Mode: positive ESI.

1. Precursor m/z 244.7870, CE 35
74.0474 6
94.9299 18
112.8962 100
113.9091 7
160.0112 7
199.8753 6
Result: Reads as inorganic or metal-containing ion. (p = 0.65). RT = 1288 s

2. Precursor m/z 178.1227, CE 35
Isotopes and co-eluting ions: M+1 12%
58.0654 30 C3H8N+
88.0219 64
91.0545 100 C7H7+
91.0577 16
91.0589 15
119.0497 63 C8H7O+
149.9687 11
149.9767 16
149.9938 15
150.0025 16
167.9563 12
178.1232 66 C11H16NO+ (precursor)
Result: C11H16NO+; most likely C11H15NO as [M+H]+. No structure assigned. This scan alone may not settle the call. (p = 0.84). RT = 1288 s

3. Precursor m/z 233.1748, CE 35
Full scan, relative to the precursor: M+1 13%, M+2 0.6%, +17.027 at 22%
57.0338 100 C3H5O+
59.0495 34 C3H7O+
69.9178 6
73.9225 5
76.0734 5
81.0556 5
112.0014 5
183.9631 5
187.8403 5
188.8585 5
Result: Ion formula C12H25O4+; adduct and structure open. This scan alone may not settle the call. (p = 0.97). RT = 1289 s

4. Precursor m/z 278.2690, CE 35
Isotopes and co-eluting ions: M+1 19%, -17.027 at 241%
57.0703 37 C4H9+
59.0495 100 C3H7O+
71.0859 34 C5H11+
85.1017 31 C6H13+
103.0759 74 C5H11O2+
121.0865 10 C5H13O3+
181.0219 4
219.0588 6
Result: Tentatively 1-[2-(2-methoxyethoxy)ethoxy]decane, CCCCCCCCCCOCCOCCOC or a related isomer (C15H32O3, [M+NH4]+). Likely class: Organooxygen compounds. (p = 0.52). RT = 1290 s.
Chance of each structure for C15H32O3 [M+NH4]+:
  1-[2-(2-methoxyethoxy)ethoxy]decane, CCCCCCCCCCOCCOCCOC (0.52)
  2-(1-decoxypropan-2-yloxy)ethanol, CCCCCCCCCCOCC(C)OCCO (0.04)
  none of these (0.44)

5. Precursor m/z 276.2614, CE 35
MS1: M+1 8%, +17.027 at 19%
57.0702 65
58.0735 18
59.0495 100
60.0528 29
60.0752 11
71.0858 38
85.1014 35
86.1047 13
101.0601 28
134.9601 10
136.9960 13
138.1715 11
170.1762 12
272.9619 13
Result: C16H35O3+; most likely C16H34O3 as [M+H]+. No structure assigned. What was isolated is the M+1 isotope of that ion. (p = 0.92). RT = 1290 s

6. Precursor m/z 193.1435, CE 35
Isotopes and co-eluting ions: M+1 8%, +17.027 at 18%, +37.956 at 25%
59.0495 100 C3H7O+
72.0046 6
83.8670 5
95.9718 5
114.8940 4
153.0067 5
166.0521 5
169.1259 4
170.8281 5
Result: Ion formula probably C9H21O4+. (p = 0.73). RT = 1290 s

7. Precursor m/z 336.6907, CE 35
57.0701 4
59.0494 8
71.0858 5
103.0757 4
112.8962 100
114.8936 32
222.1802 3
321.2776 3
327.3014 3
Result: Reads as inorganic or metal-containing ion. (p = 0.80). RT = 1290 s

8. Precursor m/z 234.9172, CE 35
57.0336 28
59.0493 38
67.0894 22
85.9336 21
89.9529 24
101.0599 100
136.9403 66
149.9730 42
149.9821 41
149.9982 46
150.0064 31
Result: Mass differences fit H3PO4 to 136.9403. Formula: undetermined. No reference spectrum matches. The spectrum may be mixed. RT = 1290 s

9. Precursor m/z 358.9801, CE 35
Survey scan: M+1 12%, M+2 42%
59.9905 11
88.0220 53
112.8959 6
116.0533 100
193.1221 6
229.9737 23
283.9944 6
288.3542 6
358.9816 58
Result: Likely aluminium adduct ion: AlC15H8O7S+. (p = 0.62). RT = 1291 s

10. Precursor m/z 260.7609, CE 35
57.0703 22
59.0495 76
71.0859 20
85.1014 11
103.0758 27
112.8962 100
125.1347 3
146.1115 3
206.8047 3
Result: Small ions: 59.0495 C3H7O+, 57.0703 C4H9+. Formula: undetermined. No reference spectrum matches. The spectrum may be mixed. RT = 1291 s

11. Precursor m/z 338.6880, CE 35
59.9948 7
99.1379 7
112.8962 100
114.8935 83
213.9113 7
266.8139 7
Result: Reads as inorganic or metal-containing ion. (p = 0.65). RT = 1291 s

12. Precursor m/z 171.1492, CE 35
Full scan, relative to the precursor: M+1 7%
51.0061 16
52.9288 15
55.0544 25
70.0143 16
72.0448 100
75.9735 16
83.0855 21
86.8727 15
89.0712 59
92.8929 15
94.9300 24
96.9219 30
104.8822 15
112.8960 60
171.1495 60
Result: Ion formula C9H19N2O+; adduct and structure open. This scan alone may not settle the call. RT = 1291 s

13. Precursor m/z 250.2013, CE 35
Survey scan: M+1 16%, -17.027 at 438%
51.0757 5
57.0338 100 C3H5O+
59.0495 34 C3H7O+
76.0891 5
81.0702 6 C6H9+
82.9096 5
99.0807 6 C6H11O+
114.8934 7
115.0758 10 C6H11O2+
116.8910 6
120.1021 5
122.0627 7
137.8336 6
157.1227 10 C9H17O2+
176.8759 9
Result: Ion formula probably C12H28NO4+. (p = 0.67). RT = 1291 s.
Chance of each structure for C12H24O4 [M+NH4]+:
  C=CCOCC(C)OCC(C)OCC(C)O (0.31)
  2-[2-(2-prop-2-enoxypropoxy)propoxy]propan-1-ol, C=CCOC(C)COC(C)COC(C)CO (0.05)
  none of these (0.64)

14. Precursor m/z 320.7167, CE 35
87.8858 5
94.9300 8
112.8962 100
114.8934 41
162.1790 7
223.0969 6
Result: Reads as inorganic or metal-containing ion. This scan alone may not settle the call. (p = 0.78). RT = 1291 s

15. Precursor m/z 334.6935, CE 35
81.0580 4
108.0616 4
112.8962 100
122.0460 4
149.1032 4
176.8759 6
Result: Reads as inorganic or metal-containing ion. (p = 0.65). RT = 1292 s

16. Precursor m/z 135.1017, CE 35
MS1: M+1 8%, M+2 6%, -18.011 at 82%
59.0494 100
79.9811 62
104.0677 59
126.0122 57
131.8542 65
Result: C6H15O3+; most likely C6H14O3 as [M+H]+. No structure assigned. Some main peaks are unassigned, so the spectrum may be mixed. RT = 1292 s

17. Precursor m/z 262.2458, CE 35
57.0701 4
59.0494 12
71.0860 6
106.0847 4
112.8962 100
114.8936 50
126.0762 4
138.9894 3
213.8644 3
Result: Ion formula C15H33O3+; adduct and structure open. What was isolated is the M+1 isotope of that ion. The spectrum may be mixed. RT = 1292 s

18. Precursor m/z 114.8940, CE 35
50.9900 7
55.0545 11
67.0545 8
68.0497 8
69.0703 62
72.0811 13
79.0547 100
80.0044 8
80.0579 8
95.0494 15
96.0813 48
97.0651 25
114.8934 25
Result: Formula: undetermined. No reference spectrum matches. RT = 1292 s

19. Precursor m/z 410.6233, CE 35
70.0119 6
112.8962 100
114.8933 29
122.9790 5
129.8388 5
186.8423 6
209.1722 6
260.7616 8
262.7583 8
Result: Reads as inorganic or metal-containing ion. This scan alone may not settle the call. (p = 0.78). RT = 1293 s

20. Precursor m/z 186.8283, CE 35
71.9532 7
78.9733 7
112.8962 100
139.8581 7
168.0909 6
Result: Reads as inorganic or metal-containing ion. (p = 0.65). RT = 1293 s

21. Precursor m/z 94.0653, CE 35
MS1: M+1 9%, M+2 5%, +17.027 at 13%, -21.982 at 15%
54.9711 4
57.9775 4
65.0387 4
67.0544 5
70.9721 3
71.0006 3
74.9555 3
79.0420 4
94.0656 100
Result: [M+H]+ of C6H7N; best candidate, uncertain: 4-Methylpyridine, Cc1ccncc1. RT = 1293 s

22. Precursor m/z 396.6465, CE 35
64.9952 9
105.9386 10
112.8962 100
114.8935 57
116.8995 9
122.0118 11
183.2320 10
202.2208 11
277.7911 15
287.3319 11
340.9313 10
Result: Reads as inorganic or metal-containing ion. (p = 0.65). RT = 1293 s

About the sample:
Sample origin: Vibrio cholerae
Mass spectrometer: Thermo Fusion Orbitrap
This injection: method: hilic pos; material: bacterial cells; strain: N16961 background; genotype: wild type; sample source: Bacterial origin
Study: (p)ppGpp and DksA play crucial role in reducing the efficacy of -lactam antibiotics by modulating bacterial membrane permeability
